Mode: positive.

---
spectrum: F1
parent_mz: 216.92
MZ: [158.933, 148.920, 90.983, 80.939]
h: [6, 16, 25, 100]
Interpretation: Reads as inorganic or metal-containing ion. Confidence 0.65. Observed at 106 s.

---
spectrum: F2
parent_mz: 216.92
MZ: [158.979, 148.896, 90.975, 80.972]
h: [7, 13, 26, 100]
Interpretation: Reads as inorganic or metal-containing ion. Confidence 0.65. Observed at 107 s.

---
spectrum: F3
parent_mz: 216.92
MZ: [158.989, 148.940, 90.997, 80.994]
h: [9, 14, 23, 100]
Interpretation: Reads as inorganic or metal-containing ion. This scan alone may not settle the call. Confidence 0.78. Observed at 108 s.

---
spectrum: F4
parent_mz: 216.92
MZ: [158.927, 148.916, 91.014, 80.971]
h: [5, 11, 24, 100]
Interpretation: Reads as inorganic or metal-containing ion. Confidence 0.80. Observed at 109 s.

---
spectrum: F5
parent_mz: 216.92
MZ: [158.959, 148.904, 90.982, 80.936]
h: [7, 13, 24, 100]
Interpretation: Reads as inorganic or metal-containing ion. Confidence 0.80. Observed at 110 s.

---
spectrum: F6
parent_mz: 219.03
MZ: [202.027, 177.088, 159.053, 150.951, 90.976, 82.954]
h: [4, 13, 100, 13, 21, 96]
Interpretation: Reads as inorganic or metal-containing ion. This scan alone may not settle the call. Confidence 0.78. Observed at 110 s.

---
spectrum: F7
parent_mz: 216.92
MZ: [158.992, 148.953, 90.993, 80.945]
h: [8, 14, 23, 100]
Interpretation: Reads as inorganic or metal-containing ion. Confidence 0.65. Observed at 111 s.

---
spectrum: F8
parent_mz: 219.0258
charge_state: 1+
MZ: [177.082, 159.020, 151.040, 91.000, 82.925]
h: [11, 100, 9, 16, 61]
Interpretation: Reads as inorganic or metal-containing ion. This scan alone may not settle the call. Confidence 0.77. Observed at 111 s.

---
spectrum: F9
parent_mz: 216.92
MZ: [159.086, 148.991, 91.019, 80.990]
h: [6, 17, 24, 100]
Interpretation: Reads as inorganic or metal-containing ion. This scan alone may not settle the call. Confidence 0.78. Observed at 112 s.

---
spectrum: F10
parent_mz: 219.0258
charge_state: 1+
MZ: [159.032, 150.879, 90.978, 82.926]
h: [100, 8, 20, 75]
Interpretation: Reads as inorganic or metal-containing ion. This scan alone may not settle the call. Confidence 0.76. Observed at 112 s.

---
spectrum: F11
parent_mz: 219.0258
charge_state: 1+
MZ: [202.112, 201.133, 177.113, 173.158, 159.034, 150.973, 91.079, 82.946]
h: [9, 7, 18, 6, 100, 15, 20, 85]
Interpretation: Reads as inorganic or metal-containing ion. This scan alone may not settle the call. Confidence 0.77. Observed at 113 s.

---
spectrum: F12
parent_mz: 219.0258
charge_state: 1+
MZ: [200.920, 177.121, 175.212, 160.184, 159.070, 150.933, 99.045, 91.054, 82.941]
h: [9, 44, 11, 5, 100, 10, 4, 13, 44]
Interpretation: Reads as inorganic or metal-containing ion. This scan alone may not settle the call. Confidence 0.78. Observed at 114 s.

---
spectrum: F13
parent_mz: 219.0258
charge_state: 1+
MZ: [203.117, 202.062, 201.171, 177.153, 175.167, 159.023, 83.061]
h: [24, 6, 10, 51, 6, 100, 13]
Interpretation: Reads as inorganic or metal-containing ion. This scan alone may not settle the call. Confidence 0.76. Observed at 115 s.

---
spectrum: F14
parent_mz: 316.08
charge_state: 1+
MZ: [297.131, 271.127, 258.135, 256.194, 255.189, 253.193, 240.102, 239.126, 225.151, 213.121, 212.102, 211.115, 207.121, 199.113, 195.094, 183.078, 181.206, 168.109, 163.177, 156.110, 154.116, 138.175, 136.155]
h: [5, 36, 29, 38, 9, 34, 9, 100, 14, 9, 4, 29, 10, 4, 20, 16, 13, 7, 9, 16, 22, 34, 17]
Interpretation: Tentative composition C10H16N2NaO8+. What was isolated is the M+1 isotope of that ion. Observed at 135 s.

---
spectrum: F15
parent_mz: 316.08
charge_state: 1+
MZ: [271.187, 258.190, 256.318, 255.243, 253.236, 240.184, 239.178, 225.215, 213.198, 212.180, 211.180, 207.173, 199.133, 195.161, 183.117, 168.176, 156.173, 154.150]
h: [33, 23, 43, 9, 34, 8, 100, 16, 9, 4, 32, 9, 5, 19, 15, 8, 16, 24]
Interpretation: Tentative composition C10H16N2NaO8+. What was isolated is the M+1 isotope of that ion. Observed at 136 s.

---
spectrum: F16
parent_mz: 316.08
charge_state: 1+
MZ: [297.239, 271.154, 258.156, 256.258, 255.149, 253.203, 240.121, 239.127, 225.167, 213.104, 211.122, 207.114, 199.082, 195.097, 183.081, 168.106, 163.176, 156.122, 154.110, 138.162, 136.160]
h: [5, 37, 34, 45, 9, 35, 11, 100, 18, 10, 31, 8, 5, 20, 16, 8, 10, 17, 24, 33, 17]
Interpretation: Tentative composition C10H16N2NaO8+. What was isolated is the M+1 isotope of that ion. Observed at 137 s.

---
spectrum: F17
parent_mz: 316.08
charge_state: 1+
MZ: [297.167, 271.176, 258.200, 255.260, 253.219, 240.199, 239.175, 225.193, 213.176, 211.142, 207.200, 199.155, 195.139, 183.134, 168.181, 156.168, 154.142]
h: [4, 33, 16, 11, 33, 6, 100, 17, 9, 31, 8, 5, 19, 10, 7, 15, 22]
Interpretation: Tentative composition C10H16N2NaO8+. What was isolated is the M+1 isotope of that ion. Observed at 138 s.

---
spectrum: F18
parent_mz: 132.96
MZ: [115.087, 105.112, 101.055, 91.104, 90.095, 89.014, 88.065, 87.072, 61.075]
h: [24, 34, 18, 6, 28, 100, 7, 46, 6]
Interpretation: Reads as inorganic or metal-containing ion. This scan alone may not settle the call. Confidence 0.78. Observed at 176 s.

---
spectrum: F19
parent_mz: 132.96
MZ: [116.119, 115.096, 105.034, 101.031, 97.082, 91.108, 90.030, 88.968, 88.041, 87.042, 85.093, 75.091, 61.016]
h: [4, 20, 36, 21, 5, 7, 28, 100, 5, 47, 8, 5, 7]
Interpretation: Reads as inorganic or metal-containing ion. This scan alone may not settle the call. Confidence 0.78. Observed at 177 s.

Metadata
Acquired on: LTQ Orbitrap Velos (Thermo Scientific)
Run type: pooled QC
Dataset: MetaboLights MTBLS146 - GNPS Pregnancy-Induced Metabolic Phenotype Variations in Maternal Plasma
Tags: Homo sapiens
Repository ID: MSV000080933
